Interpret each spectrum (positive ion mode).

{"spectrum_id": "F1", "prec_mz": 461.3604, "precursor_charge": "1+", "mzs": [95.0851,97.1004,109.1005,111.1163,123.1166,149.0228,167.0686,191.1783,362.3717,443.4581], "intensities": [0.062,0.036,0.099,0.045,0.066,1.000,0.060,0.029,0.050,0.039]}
Likely formula C29H48O4 ([M+H]+, ion C29H49O4+). Estimated probability 0.89. tR 3830 s.
Possible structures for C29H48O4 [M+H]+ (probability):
1-O-decyl 2-O-undecyl benzene-1,2-dicarboxylate, CCCCCCCCCCCOC(=O)c1ccccc1C(=O)OCCCCCCCCCC: 0.19
2-henicosoxycarbonylbenzoic acid, CCCCCCCCCCCCCCCCCCCCCOC(=O)c1ccccc1C(=O)O: 0.07
1-O-decyl 2-O-(9-methyldecyl) benzene-1,2-dicarboxylate, CCCCCCCCCCOC(=O)c1ccccc1C(=O)OCCCCCCCCC(C)C: 0.03
not listed: 0.71
Peak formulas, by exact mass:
149.0228 C8H5O3+
123.1166 C9H15+
111.1163 C8H15+
109.1005 C8H13+
95.0851 C7H11+

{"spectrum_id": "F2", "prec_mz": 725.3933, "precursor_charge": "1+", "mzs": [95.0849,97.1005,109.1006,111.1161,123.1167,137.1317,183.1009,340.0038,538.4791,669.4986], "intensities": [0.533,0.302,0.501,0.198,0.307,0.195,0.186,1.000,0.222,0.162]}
Small ions: 137.1317 C10H17+, 123.1167 C9H15+, 111.1161 C8H15+, 109.1006 C8H13+, 97.1005 C7H13+, 95.0849 C7H11+. Formula: undetermined. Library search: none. tR 3843 s.

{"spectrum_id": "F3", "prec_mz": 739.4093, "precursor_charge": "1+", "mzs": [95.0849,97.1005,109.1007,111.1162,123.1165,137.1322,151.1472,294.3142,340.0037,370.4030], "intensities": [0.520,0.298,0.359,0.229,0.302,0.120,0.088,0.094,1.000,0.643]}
Small ions: 151.1472 C11H19+, 137.1322 C10H17+, 123.1165 C9H15+, 111.1162 C8H15+, 109.1007 C8H13+, 97.1005 C7H13+, 95.0849 C7H11+. Ranked ion formulas (unconfirmed): C36H59N4O12+ (score 0.12, explains 81%). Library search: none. tR 3845 s.

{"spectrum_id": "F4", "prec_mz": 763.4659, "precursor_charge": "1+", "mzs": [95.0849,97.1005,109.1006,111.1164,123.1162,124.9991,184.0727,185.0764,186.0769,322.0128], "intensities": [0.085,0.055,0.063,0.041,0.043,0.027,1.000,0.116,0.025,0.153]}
Small ions: 109.1006 C8H13+, 97.1005 C7H13+, 95.0849 C7H11+. Formula: undetermined. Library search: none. tR 3849 s.

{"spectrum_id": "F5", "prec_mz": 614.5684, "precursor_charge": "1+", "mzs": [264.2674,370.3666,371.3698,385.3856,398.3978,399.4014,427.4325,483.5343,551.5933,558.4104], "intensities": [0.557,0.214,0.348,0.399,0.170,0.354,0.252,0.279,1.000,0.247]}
Ion formula probably C37H76NO5+. This scan alone may not settle the call. tR 3856 s.

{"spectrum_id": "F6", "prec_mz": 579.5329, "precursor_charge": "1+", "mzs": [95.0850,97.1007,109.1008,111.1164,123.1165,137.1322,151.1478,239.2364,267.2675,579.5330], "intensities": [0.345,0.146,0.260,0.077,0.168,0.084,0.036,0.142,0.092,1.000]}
Ion formula probably C37H71O4+. tR 3858 s.
Peak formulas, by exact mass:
579.5330 C37H71O4+ precursor
267.2675 C18H35O+
239.2364 C16H31O+
151.1478 C11H19+
137.1322 C10H17+
123.1165 C9H15+
111.1164 C8H15+
109.1008 C8H13+
97.1007 C7H13+
95.0850 C7H11+

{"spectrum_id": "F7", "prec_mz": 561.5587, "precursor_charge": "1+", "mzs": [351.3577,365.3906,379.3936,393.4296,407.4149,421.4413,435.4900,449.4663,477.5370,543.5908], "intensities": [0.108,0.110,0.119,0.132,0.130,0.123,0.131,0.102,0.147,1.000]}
Ion formula probably C38H73O2+. This scan alone may not settle the call. Some main peaks are unassigned, so the spectrum may be mixed. tR 3861 s.

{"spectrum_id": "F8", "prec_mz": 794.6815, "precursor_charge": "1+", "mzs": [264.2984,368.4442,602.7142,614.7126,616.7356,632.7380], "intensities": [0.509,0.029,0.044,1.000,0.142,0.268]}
Composition C48H92NO7+; not identified further. This scan alone may not settle the call. Some main peaks are unassigned, so the spectrum may be mixed. tR 3876 s.

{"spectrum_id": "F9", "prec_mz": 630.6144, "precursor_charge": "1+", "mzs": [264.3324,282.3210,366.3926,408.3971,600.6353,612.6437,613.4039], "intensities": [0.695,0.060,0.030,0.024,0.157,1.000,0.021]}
Composition C42H80NO2+; not identified further. This scan alone may not settle the call. Some main peaks are unassigned, so the spectrum may be mixed. tR 3879 s.

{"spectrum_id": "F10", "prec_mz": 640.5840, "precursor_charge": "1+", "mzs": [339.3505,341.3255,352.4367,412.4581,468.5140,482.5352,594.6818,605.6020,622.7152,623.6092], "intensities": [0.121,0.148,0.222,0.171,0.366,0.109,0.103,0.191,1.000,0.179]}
Ion formula probably C39H78NO5+. Some main peaks are unassigned, so the spectrum may be mixed. tR 3883 s.

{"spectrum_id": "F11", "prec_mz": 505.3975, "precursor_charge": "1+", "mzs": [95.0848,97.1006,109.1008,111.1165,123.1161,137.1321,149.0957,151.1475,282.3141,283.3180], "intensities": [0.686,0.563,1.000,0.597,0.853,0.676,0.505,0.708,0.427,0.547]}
Ranked ion formulas (unconfirmed): C30H53N2O4+ (score 0.69, explains 73%). Top candidate: [M+H]+ of C30H52N2O4. If C30H53N2O4+: peaks explained: 282.3141 C19H40N+, 151.1475 C11H19+, 149.0957 C10H13O+, 137.1321 C10H17+, 123.1161 C9H15+, 111.1165 C8H15+, 109.1008 C8H13+, 97.1006 C7H13+, 95.0848 C7H11+. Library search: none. tR 3888 s.

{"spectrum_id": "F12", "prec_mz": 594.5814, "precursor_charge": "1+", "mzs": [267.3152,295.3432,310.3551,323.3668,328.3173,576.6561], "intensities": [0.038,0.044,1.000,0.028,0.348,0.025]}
Composition C38H76NO3+; not identified further. This scan alone may not settle the call. Some main peaks are unassigned, so the spectrum may be mixed. tR 3889 s.

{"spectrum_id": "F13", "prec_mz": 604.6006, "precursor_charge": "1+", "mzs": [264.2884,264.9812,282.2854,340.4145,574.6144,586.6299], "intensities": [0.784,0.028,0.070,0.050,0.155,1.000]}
Ion formula probably C40H78NO2+. This scan alone may not settle the call. Some main peaks are unassigned, so the spectrum may be mixed. tR 3890 s.

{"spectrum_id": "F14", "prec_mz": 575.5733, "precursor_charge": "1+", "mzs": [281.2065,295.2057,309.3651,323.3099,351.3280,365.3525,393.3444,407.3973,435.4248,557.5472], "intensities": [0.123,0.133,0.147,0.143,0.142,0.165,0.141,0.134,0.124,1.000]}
Ion formula probably C39H75O2+. This ion alone may not settle the call. Some main peaks are unassigned, so the spectrum may be mixed. tR 3897 s.

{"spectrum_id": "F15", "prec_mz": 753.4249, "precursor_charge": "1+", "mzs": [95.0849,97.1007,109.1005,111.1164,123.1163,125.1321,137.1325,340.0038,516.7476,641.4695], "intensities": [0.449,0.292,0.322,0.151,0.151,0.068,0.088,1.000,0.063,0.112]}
Small ions: 137.1325 C10H17+, 125.1321 C9H17+, 123.1163 C9H15+, 111.1164 C8H15+, 109.1005 C8H13+, 97.1007 C7H13+, 95.0849 C7H11+. Formula: undetermined. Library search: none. tR 3899 s.

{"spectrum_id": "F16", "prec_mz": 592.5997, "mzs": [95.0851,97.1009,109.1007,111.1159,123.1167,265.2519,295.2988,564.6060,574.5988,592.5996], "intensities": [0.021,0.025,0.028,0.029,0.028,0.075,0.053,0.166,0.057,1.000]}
Likely formula C39H77NO2 ([M+H]+, ion C39H78NO2+). Estimated probability 0.71. tR 3902 s.
Peak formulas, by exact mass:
592.5996 C39H78NO2+ precursor
564.6060 C38H78NO+ (loss of CO)
295.2988 C20H39O+
265.2519 C18H33O+
123.1167 C9H15+
111.1159 C8H15+
109.1007 C8H13+
97.1009 C7H13+
95.0851 C7H11+

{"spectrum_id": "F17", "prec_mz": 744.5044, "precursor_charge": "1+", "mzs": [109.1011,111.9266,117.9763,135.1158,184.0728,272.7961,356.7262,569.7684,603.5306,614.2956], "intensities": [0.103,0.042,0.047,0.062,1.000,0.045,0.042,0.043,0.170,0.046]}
Small ions: 135.1158 C10H15+, 109.1011 C8H13+. Formula: undetermined. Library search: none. tR 3909 s.

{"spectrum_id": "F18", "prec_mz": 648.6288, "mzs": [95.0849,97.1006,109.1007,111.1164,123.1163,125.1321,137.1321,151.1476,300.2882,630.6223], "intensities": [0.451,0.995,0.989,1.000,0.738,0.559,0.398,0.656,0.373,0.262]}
Small ions: 151.1476 C11H19+, 137.1321 C10H17+, 125.1321 C9H17+, 123.1163 C9H15+, 111.1164 C8H15+, 109.1007 C8H13+, 97.1006 C7H13+, 95.0849 C7H11+. Formula: undetermined. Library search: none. tR 3913 s.

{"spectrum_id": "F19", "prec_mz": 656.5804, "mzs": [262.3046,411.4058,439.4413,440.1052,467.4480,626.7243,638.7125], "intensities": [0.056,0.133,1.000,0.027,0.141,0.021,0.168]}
Ion formula probably C39H78NO6+. This scan alone may not settle the call. tR 3915 s.

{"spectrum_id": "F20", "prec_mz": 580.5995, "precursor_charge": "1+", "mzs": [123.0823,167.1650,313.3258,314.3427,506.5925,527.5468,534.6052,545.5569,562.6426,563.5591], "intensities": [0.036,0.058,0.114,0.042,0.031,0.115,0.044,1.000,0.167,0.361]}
Ion formula probably C38H78NO2+. This scan alone may not settle the call. tR 3919 s.

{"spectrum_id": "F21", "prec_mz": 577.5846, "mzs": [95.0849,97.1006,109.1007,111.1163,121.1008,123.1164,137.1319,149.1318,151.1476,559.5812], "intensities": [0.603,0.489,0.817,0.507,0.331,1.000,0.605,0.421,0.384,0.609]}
Small ions: 151.1476 C11H19+, 149.1318 C11H17+, 137.1319 C10H17+, 123.1164 C9H15+, 121.1008 C9H13+, 111.1163 C8H15+, 109.1007 C8H13+, 97.1006 C7H13+, 95.0849 C7H11+. Formula: undetermined. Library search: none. tR 3922 s.

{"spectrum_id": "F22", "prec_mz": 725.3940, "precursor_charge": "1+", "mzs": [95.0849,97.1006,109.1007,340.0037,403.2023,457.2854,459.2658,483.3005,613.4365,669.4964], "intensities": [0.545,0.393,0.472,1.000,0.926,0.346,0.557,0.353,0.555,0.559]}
Small ions: 109.1007 C8H13+, 97.1006 C7H13+, 95.0849 C7H11+. Formula: undetermined. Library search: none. tR 3931 s.

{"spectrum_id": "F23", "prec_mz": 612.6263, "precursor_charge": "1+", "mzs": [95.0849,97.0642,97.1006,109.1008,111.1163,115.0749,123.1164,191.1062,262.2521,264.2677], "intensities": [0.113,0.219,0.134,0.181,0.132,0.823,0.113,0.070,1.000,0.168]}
Ranked ion formulas (unconfirmed): C39H82NO3+ (score 0.73, explains 83%). If C39H82NO3+: peaks explained: 264.2677 C18H34N+, 262.2521 C18H32N+, 123.1164 C9H15+, 115.0749 C6H11O2+, 111.1163 C8H15+, 109.1008 C8H13+, 97.1006 C7H13+, 97.0642 C6H9O+, 95.0849 C7H11+. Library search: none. tR 3932 s.

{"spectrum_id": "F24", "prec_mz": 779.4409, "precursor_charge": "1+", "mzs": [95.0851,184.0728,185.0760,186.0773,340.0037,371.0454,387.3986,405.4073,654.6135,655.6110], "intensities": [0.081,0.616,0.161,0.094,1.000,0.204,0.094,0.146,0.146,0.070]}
Small ions: 95.0851 C7H11+. Formula: undetermined. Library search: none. tR 3933 s.

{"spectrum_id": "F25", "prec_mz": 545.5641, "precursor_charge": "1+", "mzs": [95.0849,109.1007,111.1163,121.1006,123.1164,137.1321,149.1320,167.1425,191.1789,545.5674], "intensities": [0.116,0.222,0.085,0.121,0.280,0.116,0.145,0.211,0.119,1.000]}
Ranked ion formulas (unconfirmed): C38H73O+ (score 0.89, explains 96%). If C38H73O+: fragments: 191.1789 C14H23+, 167.1425 C11H19O+, 149.1320 C11H17+, 137.1321 C10H17+, 123.1164 C9H15+, 121.1006 C9H13+, 111.1163 C8H15+, 109.1007 C8H13+, 95.0849 C7H11+. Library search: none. tR 3936 s.

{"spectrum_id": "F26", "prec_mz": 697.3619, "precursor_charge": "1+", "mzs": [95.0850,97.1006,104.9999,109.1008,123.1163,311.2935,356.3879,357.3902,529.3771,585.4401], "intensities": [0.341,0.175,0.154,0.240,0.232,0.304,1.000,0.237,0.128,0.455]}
Small ions: 123.1163 C9H15+, 109.1008 C8H13+, 97.1006 C7H13+, 95.0850 C7H11+. Formula: undetermined. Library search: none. tR 3941 s.

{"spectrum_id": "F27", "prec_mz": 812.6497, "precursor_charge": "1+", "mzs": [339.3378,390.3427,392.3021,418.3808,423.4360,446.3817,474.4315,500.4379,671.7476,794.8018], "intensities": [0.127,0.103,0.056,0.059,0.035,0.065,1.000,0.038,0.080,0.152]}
Composition C47H91NO7P+; not identified further. This scan alone may not settle the call. Estimated probability 0.97. tR 3945 s.

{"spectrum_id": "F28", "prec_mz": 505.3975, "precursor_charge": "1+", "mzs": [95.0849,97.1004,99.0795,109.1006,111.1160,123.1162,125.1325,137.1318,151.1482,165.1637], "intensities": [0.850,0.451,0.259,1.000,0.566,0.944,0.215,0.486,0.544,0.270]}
Ranked ion formulas (unconfirmed): C30H53N2O4+ (score 0.89, explains 84%). Top candidate: [M+H]+ of C30H52N2O4. If C30H53N2O4+: main product ions: 165.1637 C12H21+, 151.1482 C11H19+, 137.1318 C10H17+, 125.1325 C9H17+, 123.1162 C9H15+, 111.1160 C8H15+, 109.1006 C8H13+, 99.0795 C6H11O+, 97.1004 C7H13+, 95.0849 C7H11+. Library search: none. tR 3951 s.

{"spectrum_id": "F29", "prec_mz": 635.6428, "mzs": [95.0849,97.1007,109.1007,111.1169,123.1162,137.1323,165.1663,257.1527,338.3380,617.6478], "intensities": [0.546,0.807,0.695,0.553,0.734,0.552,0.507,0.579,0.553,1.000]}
Composition C41H83N2O2+; not identified further. This ion alone may not settle the call. tR 3953 s.

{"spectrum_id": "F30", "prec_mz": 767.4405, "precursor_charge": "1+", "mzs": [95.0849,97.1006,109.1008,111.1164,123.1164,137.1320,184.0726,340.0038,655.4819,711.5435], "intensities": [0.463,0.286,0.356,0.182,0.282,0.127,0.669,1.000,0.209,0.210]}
Small ions: 137.1320 C10H17+, 123.1164 C9H15+, 111.1164 C8H15+, 109.1008 C8H13+, 97.1006 C7H13+, 95.0849 C7H11+. Formula: undetermined. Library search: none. tR 3958 s.

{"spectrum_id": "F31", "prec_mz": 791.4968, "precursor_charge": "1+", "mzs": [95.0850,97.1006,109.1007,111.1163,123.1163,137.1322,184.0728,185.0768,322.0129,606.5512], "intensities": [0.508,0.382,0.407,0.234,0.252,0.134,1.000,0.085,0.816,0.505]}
Small ions: 137.1322 C10H17+, 123.1163 C9H15+, 111.1163 C8H15+, 109.1007 C8H13+, 97.1006 C7H13+, 95.0850 C7H11+. Formula: undetermined. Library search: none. tR 3964 s.

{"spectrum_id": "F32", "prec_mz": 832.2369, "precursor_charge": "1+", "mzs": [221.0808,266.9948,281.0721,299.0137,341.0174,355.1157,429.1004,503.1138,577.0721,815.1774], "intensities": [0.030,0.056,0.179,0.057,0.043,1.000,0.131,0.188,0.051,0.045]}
Likely siloxane background ion. This scan alone may not settle the call. Estimated probability 0.93. tR 3964 s.

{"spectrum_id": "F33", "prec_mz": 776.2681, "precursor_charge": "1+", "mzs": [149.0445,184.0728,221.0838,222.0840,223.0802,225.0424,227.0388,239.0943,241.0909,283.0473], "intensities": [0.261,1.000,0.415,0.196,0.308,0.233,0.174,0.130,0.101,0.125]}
Likely siloxane background ion. This scan alone may not settle the call. Estimated probability 0.93. tR 3978 s.

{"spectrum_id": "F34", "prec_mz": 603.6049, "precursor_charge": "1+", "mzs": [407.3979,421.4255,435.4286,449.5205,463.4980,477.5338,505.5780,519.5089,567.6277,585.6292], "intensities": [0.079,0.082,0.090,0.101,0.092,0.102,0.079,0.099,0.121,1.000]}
Ion formula probably C41H79O2+. This ion alone may not settle the call. Some main peaks are unassigned, so the spectrum may be mixed. tR 3981 s.

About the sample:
Organism or sample type: Homo sapiens
MS platform: LTQ Orbitrap Velos
Study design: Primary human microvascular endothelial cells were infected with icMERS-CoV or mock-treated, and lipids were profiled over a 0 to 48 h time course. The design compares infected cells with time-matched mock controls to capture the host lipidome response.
This injection: time: 24 h; material: primary human microvascular endothelial cells; treatment: icMERS-CoV infection; method: lipidomics, positive mode, HSS T3 column, LTQ Orbitrap Velos; extract: MPLEx chloroform phase (lipids)
Dataset: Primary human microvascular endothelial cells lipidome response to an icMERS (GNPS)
